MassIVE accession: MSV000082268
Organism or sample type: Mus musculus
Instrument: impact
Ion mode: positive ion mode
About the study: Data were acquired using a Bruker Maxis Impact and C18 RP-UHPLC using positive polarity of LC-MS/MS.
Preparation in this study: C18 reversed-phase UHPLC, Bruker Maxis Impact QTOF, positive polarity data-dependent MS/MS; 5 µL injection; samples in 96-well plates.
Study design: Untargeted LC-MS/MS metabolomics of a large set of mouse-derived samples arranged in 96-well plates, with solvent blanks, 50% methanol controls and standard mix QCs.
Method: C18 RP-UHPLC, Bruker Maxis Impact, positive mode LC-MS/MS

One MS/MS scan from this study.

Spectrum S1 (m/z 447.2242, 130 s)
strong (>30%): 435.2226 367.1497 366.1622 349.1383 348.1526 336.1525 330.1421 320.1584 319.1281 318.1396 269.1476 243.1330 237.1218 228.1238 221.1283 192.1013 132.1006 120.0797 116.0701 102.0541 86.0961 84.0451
Fragments with one fitting formula: 116.0701 C5H10NO2+, 102.0541 C4H8NO2+, 86.0961 C5H12N+, 84.0451 C4H6NO+. Often a marker: 86.0961 (leucine or isoleucine immonium), 84.0451 (glutamate or glutamine fragment); isomers are possible. No formula scored well. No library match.
